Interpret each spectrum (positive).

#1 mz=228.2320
51.023 45 C4H3+ (C10H27NO lost)
53.039 38 C4H5+ (C10H25NO lost)
55.055 128 C4H7+ (C10H23NO lost)
57.034 20 C3H5O+ (C11H25N lost)
57.070 192 C4H9+ (C10H21NO lost)
67.054 138 C5H7+ (C9H23NO lost)
69.070 41 C5H9+ (C9H21NO lost)
71.086 19 C5H11+ (C9H19NO lost)
72.045 74 C3H6NO+ (C11H24 lost)
81.070 106 C6H9+ (C8H21NO lost)
83.085 32 C6H11+ (C8H19NO lost)
95.049 110
95.085 123 C7H11+ (C7H19NO lost)
97.101 29 C7H13+ (C7H17NO lost)
102.091 20 C5H12NO+ (C9H18 lost)
109.101 35 C8H13+ (C6H17NO lost)
141.000 34
170.027 44
172.042 35
175.148 95
193.158 29
228.232 999 precursor
What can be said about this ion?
C14H30NO+; most likely C14H29NO as [M+H]+. No structure assigned. It comes off at 14.7 min.
Chance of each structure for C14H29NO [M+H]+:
- 14-aminotetradecan-2-one, CC(=O)CCCCCCCCCCCCN (6%)
- Tetradecanamide, CCCCCCCCCCCCCC(N)=O (4%)
- something else (90%)

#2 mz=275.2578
57.070 954 C4H9+
71.086 440 C5H11+
85.101 265 C6H13+ (C10H22O3 lost)
89.060 930
107.070 999 C4H11O3+ (C12H24 lost)
Identity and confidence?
[M+H]+ of C16H34O3; probably 2-(2-dodecoxyethoxy)ethanol, CCCCCCCCCCCCOCCOCCO or a near isomer. Likely class: Organooxygen compounds. It comes off at 14.8 min.
Chance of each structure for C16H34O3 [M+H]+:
- 2-(2-dodecoxyethoxy)ethanol, CCCCCCCCCCCCOCCOCCO (77%)
- something else (23%)

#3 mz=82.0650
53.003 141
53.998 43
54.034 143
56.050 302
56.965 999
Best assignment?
Ion formula C5H8N+; adduct and structure open. Some main peaks are unassigned, so the spectrum may be mixed. It comes off at 14.7 min.

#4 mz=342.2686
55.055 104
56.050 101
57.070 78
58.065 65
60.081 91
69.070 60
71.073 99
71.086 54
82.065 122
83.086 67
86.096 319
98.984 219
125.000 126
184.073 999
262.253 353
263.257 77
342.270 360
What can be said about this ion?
Low-mass fragments fit 86.096 C5H12N+, 83.086 C6H11+, 82.065 C5H8N+, 71.086 C5H11+, 69.070 C5H9+, 60.081 C3H10N+, 58.065 C3H8N+, 57.070 C4H9+, 56.050 C3H6N+, 55.055 C4H7+. No confident formula. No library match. It comes off at 14.7 min.

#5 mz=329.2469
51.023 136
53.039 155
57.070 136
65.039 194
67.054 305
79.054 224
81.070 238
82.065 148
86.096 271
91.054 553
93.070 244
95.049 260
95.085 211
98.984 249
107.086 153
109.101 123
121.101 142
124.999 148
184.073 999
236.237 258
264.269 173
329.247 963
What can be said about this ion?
Low-mass fragments fit 121.101 C9H13+, 109.101 C8H13+, 107.086 C8H11+, 95.085 C7H11+, 95.049 C6H7O+, 93.070 C7H9+, 91.054 C7H7+, 86.096 C5H12N+, 82.065 C5H8N+, 81.070 C6H9+, 79.054 C6H7+, 67.054 C5H7+, 65.039 C5H5+, 57.070 C4H9+, 53.039 C4H5+, 51.023 C4H3+. Possible markers: 91.054 (benzyl or tropylium). No confident formula. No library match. It comes off at 14.7 min.

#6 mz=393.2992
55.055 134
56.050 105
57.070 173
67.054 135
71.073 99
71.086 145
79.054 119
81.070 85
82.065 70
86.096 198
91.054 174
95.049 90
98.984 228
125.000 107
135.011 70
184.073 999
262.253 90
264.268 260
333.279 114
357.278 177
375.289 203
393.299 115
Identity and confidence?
Precursor loses H2O to 375.289, 2 H2O to 357.278, C2H4O2 to 333.279. Low-mass fragments fit 95.049 C6H7O+, 91.054 C7H7+, 86.096 C5H12N+, 82.065 C5H8N+, 81.070 C6H9+, 79.054 C6H7+, 71.086 C5H11+, 67.054 C5H7+, 57.070 C4H9+, 56.050 C3H6N+, 55.055 C4H7+. Possible markers: 91.054 (benzyl or tropylium). No confident formula. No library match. It comes off at 14.7 min.

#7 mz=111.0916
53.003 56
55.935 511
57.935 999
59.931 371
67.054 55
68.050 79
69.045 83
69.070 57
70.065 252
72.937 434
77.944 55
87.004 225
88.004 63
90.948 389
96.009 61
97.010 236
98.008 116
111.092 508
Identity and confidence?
Reads as inorganic or metal-containing ion. It comes off at 14.7 min.

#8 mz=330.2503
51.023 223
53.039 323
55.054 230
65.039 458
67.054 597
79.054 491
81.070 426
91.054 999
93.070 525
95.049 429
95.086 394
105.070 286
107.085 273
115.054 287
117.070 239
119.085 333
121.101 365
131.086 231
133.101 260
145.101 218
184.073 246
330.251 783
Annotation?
Tentative composition C22H33O2+. The selected precursor is its M+1 isotope peak. It comes off at 14.8 min.

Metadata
Species: Homo sapiens
Acquired on: Q Exactive
Clinical group: first episode psychosis
Material: plasma
Study: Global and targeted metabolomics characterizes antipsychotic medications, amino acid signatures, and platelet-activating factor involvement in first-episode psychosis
